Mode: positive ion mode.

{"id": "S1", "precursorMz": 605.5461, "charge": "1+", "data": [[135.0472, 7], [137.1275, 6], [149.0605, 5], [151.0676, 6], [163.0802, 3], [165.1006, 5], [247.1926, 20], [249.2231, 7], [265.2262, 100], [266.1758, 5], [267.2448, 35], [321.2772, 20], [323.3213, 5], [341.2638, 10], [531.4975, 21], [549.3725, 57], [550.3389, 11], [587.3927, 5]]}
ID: Best ion formula, uncertain: C39H73O4+. A better scan would help confirm this. Retention 35.4 min.

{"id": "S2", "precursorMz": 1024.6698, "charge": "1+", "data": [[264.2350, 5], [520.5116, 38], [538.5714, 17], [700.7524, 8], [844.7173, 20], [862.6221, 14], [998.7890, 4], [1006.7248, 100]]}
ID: Best ion formula, uncertain: C52H98NO18+. Much of the strong signal is not assigned to this ion. Retention 35.1 min.

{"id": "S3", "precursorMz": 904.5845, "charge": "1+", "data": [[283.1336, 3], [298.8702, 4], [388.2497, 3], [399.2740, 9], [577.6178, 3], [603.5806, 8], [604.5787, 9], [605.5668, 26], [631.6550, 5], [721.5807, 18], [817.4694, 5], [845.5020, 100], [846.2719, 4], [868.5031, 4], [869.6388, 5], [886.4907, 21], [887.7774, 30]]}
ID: Best ion formula, uncertain: C47H87NO13P+. A better scan would help confirm this. Retention 34.9 min.

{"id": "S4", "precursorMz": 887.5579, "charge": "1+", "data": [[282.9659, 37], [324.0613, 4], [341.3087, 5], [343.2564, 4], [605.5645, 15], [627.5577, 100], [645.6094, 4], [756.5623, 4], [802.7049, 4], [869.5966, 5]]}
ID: C47H84O13P+; most likely C47H83O13P as [M+H]+. No structure assigned. A better scan would help confirm this. Retention 36.3 min.
Fragment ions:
282.9659 C3H8O13P+

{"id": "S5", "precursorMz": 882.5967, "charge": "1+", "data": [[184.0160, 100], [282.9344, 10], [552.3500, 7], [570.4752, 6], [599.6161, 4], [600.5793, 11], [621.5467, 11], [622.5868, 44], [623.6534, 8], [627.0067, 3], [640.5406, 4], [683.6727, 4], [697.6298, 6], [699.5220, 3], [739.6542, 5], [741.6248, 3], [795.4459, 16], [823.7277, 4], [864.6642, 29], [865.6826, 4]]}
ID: Tentatively the lipid PC 44:10 (C52H84NO8P, [M+H]+). Retention 35.8 min.
Fragment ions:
697.6298 C50H81O+
622.5868 C43H76NO+
184.0160 C7H7NO3P+

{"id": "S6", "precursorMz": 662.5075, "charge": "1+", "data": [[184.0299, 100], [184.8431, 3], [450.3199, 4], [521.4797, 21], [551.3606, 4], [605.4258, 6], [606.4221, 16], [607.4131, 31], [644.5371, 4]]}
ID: Best ion formula, uncertain: C36H73NO7P+. A better scan would help confirm this. Retention 34.8 min.

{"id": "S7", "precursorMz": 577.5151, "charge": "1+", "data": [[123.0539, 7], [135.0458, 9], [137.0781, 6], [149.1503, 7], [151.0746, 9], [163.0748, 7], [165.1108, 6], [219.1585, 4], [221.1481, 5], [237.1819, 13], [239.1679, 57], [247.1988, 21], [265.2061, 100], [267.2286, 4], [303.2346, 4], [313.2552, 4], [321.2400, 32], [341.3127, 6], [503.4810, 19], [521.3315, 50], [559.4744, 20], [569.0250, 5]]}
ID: Best ion formula, uncertain: C37H69O4+. A better scan would help confirm this. Retention 36.7 min.

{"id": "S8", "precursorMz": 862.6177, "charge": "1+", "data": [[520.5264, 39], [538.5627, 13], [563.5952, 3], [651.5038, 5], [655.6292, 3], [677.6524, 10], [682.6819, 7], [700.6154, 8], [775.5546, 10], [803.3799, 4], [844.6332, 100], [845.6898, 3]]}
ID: Best ion formula, uncertain: C46H88NO13+. A better scan would help confirm this. Much of the strong signal is not assigned to this ion. Retention 36.2 min.

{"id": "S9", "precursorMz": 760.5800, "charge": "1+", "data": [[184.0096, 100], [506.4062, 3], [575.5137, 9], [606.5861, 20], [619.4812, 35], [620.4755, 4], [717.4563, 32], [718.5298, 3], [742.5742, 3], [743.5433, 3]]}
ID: Best ion formula, uncertain: C42H83NO8P+. A better scan would help confirm this. Retention 36.4 min.

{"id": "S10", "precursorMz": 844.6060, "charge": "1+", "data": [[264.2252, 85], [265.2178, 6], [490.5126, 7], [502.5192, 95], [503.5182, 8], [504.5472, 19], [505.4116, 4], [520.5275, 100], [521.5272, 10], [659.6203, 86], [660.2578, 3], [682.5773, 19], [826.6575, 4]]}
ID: Ion formula C46H86NO12+; adduct and structure open. A better scan would help confirm this. Retention 36.5 min.

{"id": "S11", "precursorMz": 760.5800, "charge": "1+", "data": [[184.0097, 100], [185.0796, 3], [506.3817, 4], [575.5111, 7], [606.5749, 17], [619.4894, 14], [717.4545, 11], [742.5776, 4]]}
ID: Best ion formula, uncertain: C42H83NO8P+. A better scan would help confirm this. Retention 35.4 min.

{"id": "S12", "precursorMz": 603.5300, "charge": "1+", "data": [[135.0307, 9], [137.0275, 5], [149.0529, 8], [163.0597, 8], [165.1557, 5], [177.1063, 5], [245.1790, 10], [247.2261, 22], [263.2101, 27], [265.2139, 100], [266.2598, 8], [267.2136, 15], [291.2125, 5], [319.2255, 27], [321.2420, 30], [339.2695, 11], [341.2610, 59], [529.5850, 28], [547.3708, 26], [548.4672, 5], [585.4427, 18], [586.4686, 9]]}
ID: Ion formula C39H71O4+; adduct and structure open. A better scan would help confirm this. Retention 35.8 min.

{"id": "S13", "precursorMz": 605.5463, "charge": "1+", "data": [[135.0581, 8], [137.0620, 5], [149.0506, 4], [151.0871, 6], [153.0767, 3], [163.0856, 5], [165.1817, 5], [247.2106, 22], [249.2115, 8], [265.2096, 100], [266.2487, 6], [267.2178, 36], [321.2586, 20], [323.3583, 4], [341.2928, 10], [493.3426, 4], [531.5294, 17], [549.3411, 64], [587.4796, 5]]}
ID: Ion formula C39H73O4+; adduct and structure open. A better scan would help confirm this. Retention 36.5 min.

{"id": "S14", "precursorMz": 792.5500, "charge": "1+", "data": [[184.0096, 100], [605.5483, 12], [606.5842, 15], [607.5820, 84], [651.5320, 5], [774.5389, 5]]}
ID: Best ion formula, uncertain: C45H79NO8P+. A better scan would help confirm this. Retention 34.9 min.

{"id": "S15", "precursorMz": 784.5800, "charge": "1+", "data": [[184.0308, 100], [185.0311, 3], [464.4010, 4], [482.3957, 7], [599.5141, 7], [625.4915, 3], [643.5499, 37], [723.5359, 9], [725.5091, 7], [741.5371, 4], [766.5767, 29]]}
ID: Best ion formula, uncertain: C44H83NO8P+. A better scan would help confirm this. Retention 34.8 min.
Fragment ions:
766.5767 C44H81NO7P+ (loss of H2O)
741.5371 C42H78O8P+ (loss of C2H5N)
725.5091 C41H74O8P+ (loss of C3H9N)
723.5359 C42H76O7P+ (loss of C2H7NO)
482.3957 C25H57NO5P+

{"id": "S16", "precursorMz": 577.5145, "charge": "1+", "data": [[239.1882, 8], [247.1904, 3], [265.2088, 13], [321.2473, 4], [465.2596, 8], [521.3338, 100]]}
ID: Best ion formula, uncertain: C37H69O4+. A better scan would help confirm this. Much of the strong signal is not assigned to this ion. Retention 35.5 min.

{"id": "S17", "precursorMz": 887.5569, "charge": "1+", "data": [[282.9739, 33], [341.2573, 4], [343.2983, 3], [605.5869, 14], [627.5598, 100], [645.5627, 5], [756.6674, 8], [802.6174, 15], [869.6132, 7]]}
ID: C45H85NaO13P+; most likely C45H85O13P as [M+Na]+. No structure assigned. Likely class: Glycerophospholipids. A better scan would help confirm this. Retention 35.3 min.

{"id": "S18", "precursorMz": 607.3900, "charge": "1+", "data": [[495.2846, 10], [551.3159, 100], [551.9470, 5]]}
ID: Best ion formula, uncertain: C38H56O4P+. A better scan would help confirm this. Much of the strong signal is not assigned to this ion. Retention 35.2 min.

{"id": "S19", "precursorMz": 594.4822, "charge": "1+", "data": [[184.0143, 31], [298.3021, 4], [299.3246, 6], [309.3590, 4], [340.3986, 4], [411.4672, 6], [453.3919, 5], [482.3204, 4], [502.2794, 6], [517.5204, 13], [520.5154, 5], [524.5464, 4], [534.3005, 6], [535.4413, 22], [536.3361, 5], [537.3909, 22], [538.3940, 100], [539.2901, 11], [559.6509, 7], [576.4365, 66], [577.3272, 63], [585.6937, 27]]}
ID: Best ion formula, uncertain: C32H69NO6P+. A better scan would help confirm this. Much of the strong signal is not assigned to this ion. Retention 36.3 min.

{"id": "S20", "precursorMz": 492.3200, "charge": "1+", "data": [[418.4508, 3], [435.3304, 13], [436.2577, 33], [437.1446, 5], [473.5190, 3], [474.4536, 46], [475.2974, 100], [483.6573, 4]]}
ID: Best ion formula, uncertain: C28H47NO4P+. This ion alone may not settle the call. Retention 34.9 min.
Fragment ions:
475.2974 C28H44O4P+ (loss of NH3)
436.2577 C24H39NO4P+ (loss of C4H8)

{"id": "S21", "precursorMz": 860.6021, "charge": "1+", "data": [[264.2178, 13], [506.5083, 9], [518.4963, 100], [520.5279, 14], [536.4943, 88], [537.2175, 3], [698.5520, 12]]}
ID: Best ion formula, uncertain: C46H86NO13+. Retention 35.3 min.

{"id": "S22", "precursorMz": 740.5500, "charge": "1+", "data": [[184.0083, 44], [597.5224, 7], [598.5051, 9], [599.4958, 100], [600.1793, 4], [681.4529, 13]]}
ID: Best ion formula, uncertain: C42H79NO7P+. A better scan would help confirm this. Retention 36.5 min.
Fragment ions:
597.5224 C40H69O3+

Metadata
Source: Homo sapiens
Instrument: LTQ Orbitrap Velos
Preparation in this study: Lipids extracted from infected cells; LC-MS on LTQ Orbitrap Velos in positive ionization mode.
Sample: time: 36 h post-infection; method: lipidomics, positive ionization, LTQ Orbitrap Velos; dose: MOI 5; material: cells; treatment: icSARS-CoV delta ORF6 mutant infection; strain: 2B4
Study: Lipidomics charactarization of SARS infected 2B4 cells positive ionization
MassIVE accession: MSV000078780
